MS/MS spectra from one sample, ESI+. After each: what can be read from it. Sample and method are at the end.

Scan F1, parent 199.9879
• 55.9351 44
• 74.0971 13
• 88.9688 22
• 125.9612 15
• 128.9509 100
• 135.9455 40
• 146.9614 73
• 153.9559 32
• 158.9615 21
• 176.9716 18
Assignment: Reads as inorganic or metal-containing ion. It comes off at 8.9 min.

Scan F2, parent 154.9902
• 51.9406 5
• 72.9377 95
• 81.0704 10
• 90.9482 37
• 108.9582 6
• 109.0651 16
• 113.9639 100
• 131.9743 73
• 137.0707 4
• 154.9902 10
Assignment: Reads as inorganic or metal-containing ion. It comes off at 9.1 min.

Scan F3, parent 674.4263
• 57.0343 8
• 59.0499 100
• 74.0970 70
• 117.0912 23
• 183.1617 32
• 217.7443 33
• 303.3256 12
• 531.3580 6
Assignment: By mass alone: 117.0912 C6H13O2+, 74.0970 C4H12N+. It comes off at 8.9 min.

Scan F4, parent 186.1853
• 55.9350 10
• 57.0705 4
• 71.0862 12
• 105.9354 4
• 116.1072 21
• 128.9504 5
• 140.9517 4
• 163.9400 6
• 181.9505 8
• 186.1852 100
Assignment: C11H24NO+; most likely C11H23NO as [M+H]+. No structure assigned. It comes off at 9.1 min.

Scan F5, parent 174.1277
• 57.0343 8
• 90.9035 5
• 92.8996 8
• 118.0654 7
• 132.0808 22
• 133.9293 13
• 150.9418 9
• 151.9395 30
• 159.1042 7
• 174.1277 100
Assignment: Composition C12H16N+; not identified further. It comes off at 8.9 min.

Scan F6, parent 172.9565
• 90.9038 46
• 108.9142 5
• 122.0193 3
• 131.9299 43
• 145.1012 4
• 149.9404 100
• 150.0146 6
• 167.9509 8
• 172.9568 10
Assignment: Reads as inorganic or metal-containing ion. It comes off at 8.8 min.

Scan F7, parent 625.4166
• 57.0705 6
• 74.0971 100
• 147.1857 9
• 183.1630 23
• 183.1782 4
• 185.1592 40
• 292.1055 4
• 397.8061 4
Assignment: By mass alone: 74.0971 C4H12N+, 57.0705 C4H9+. It comes off at 8.7 min.

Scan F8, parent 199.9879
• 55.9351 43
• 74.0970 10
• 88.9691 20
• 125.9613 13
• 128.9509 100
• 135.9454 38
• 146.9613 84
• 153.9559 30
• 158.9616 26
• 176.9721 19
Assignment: Reads as inorganic or metal-containing ion. It comes off at 8.7 min.

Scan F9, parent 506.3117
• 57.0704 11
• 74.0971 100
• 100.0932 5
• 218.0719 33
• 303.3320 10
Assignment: Tentative composition C28H44NO7+. This ion alone may not settle the call. It comes off at 8.7 min.
Annotated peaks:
m/z 74.0971 C4H12N+
m/z 57.0704 C4H9+

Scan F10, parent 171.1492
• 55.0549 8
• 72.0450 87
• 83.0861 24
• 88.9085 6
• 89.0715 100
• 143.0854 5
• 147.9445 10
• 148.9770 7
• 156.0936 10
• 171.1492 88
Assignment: [M+H]+ of C9H18N2O; best candidate, uncertain: 3-Cyclohexyl-1,1-dimethylurea, CN(C)C(=O)NC1CCCCC1. It comes off at 8.8 min.
Structure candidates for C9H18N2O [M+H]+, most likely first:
3-Cyclohexyl-1,1-dimethylurea, CN(C)C(=O)NC1CCCCC1: 0.55
not listed: 0.45
Annotated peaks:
m/z 171.1492 precursor
m/z 89.0715 C3H9N2O+ (C6H10 lost)
m/z 83.0861 C6H11+ (C3H8N2O lost)
m/z 72.0450 C3H6NO+ (C6H13N lost)
m/z 55.0549 C4H7+

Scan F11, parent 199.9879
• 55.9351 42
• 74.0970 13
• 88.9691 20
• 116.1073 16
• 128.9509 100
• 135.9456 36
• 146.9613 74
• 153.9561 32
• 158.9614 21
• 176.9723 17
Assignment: Reads as inorganic or metal-containing ion. It comes off at 8.8 min.

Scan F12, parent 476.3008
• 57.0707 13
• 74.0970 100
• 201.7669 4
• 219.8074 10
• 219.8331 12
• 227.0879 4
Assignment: Tentative composition C27H42NO6+. It comes off at 8.6 min.
Annotated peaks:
m/z 74.0970 C4H12N+
m/z 57.0707 C4H9+

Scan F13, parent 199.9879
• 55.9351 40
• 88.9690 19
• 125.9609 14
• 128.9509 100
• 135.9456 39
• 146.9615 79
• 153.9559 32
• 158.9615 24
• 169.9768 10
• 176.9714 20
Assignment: Reads as inorganic or metal-containing ion. It comes off at 9.1 min.

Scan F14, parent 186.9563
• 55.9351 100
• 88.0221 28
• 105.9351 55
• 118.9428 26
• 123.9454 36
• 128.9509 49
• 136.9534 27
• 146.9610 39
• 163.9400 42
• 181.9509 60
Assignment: Reads as inorganic or metal-containing ion. It comes off at 8.8 min.

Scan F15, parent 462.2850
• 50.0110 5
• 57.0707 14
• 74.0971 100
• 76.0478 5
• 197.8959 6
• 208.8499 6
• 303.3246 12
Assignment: Tentative composition C26H40NO6+. A better scan would help confirm this. It comes off at 8.9 min.
Annotated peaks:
m/z 74.0971 C4H12N+
m/z 57.0707 C4H9+

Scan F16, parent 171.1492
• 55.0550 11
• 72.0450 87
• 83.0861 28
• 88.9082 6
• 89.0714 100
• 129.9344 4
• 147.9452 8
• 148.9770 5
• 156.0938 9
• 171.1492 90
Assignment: C9H19N2O+; most likely C9H18N2O as [M+H]+. No structure assigned. It comes off at 9.1 min.
Structure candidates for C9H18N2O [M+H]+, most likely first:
3-Cyclohexyl-1,1-dimethylurea, CN(C)C(=O)NC1CCCCC1: 0.14
not listed: 0.86
Annotated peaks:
m/z 171.1492 precursor
m/z 89.0714 C3H9N2O+ (C6H10 lost)
m/z 83.0861 C6H11+ (C3H8N2O lost)
m/z 72.0450 C3H6NO+ (C6H13N lost)
m/z 55.0550 C4H7+

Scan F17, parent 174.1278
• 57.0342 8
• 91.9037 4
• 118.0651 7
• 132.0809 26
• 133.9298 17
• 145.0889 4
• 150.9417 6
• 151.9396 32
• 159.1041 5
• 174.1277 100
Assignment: Composition C12H16N+; not identified further. It comes off at 9.1 min.

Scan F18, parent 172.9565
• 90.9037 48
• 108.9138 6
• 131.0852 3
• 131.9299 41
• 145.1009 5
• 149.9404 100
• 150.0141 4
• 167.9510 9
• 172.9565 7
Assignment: Reads as inorganic or metal-containing ion. It comes off at 8.7 min.

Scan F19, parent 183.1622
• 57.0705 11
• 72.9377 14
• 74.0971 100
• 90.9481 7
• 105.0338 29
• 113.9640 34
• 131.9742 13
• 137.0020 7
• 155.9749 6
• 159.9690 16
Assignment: By mass alone: 74.0971 C4H12N+. It comes off at 9.2 min.

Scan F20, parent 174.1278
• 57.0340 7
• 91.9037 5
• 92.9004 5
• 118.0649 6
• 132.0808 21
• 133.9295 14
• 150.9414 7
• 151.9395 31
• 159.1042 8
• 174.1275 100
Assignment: Composition C12H16N+; not identified further. It comes off at 9.0 min.

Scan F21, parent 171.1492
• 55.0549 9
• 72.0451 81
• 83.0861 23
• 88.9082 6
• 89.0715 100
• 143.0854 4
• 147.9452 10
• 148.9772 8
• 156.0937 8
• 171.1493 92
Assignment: C9H19N2O+; most likely C9H18N2O as [M+H]+. No structure assigned. It comes off at 8.9 min.
Structure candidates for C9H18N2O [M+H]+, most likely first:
3-Cyclohexyl-1,1-dimethylurea, CN(C)C(=O)NC1CCCCC1: 0.14
not listed: 0.86
Annotated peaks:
m/z 171.1493 precursor
m/z 89.0715 C3H9N2O+ (C6H10 lost)
m/z 83.0861 C6H11+ (C3H8N2O lost)
m/z 72.0451 C3H6NO+ (C6H13N lost)
m/z 55.0549 C4H7+

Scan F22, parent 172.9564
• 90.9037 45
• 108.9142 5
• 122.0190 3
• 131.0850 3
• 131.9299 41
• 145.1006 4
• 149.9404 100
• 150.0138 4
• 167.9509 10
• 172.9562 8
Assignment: Reads as inorganic or metal-containing ion. It comes off at 9.0 min.

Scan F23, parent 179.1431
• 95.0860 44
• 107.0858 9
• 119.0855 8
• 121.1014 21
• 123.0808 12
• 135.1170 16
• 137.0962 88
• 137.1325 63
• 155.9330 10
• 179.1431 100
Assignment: C12H19O+; most likely C12H18O as [M+H]+. No structure assigned. It comes off at 9.2 min.
Annotated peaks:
m/z 179.1431 precursor
m/z 137.1325 C10H17+ (C2H2O lost)
m/z 137.0962 C9H13O+ (C3H6 lost)
m/z 135.1170 C10H15+ (C2H4O lost)
m/z 123.0808 C8H11O+ (C4H8 lost)
m/z 121.1014 C9H13+ (C3H6O lost)
m/z 119.0855 C9H11+ (C3H8O lost)
m/z 107.0858 C8H11+ (C4H8O lost)
m/z 95.0860 C7H11+ (C5H8O lost)

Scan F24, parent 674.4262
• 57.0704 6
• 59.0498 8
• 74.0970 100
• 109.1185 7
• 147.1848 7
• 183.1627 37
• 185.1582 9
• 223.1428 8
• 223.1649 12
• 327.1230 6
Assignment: By mass alone: 74.0970 C4H12N+, 59.0498 C3H7O+, 57.0704 C4H9+. It comes off at 9.1 min.

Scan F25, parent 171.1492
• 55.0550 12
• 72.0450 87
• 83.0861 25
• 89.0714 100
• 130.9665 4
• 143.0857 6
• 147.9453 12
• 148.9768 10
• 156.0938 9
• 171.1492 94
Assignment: C9H19N2O+; most likely C9H18N2O as [M+H]+. No structure assigned. It comes off at 8.8 min.
Structure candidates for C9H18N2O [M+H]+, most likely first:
3-Cyclohexyl-1,1-dimethylurea, CN(C)C(=O)NC1CCCCC1: 0.14
not listed: 0.86
Annotated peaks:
m/z 171.1492 precursor
m/z 89.0714 C3H9N2O+ (C6H10 lost)
m/z 83.0861 C6H11+ (C3H8N2O lost)
m/z 72.0450 C3H6NO+ (C6H13N lost)
m/z 55.0550 C4H7+

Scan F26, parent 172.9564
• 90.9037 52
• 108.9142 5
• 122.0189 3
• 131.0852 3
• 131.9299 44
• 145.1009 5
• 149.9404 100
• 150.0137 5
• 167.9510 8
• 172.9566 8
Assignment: Reads as inorganic or metal-containing ion. It comes off at 9.1 min.

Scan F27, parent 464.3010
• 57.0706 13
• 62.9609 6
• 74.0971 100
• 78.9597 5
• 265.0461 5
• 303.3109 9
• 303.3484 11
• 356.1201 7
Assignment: Tentative composition C26H42NO6+. A better scan would help confirm this. It comes off at 8.8 min.
Annotated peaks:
m/z 57.0706 C4H9+

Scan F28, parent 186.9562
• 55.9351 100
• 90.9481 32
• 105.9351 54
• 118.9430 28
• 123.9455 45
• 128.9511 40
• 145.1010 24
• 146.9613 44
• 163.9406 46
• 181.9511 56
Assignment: Reads as inorganic or metal-containing ion. It comes off at 8.9 min.

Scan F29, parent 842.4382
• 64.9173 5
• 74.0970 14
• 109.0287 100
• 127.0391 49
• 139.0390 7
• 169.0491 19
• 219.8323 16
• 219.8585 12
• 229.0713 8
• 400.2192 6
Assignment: By mass alone: 139.0390 C7H7O3+, 127.0391 C6H7O3+, 109.0287 C6H5O2+, 74.0970 C4H12N+. It comes off at 9.2 min.

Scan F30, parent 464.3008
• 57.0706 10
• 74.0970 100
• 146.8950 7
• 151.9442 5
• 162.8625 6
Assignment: Tentative composition C26H42NO6+. It comes off at 9.1 min.
Annotated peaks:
m/z 57.0706 C4H9+

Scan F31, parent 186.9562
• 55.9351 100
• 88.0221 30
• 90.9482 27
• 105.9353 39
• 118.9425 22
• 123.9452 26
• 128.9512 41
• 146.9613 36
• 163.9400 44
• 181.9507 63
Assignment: Reads as inorganic or metal-containing ion. It comes off at 9.0 min.

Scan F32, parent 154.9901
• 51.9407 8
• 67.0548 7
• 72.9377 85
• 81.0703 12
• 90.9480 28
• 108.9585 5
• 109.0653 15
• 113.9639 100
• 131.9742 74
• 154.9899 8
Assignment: Reads as inorganic or metal-containing ion. It comes off at 8.9 min.

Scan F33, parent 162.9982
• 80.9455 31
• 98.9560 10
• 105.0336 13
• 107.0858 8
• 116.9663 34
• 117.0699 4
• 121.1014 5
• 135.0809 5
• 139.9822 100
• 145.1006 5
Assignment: Reads as inorganic or metal-containing ion. A better scan would help confirm this. It comes off at 8.7 min.

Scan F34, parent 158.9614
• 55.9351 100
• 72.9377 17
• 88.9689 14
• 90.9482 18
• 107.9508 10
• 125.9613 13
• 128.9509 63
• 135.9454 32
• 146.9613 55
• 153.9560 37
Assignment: Reads as inorganic or metal-containing ion. It comes off at 8.7 min.

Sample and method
Source given for the study: environmental samples
Instrument: Q Exactive
Setting: CTD cast seawater
Material: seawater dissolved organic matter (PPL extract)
Method: LC-MS/MS positive mode, Q Exactive
Study: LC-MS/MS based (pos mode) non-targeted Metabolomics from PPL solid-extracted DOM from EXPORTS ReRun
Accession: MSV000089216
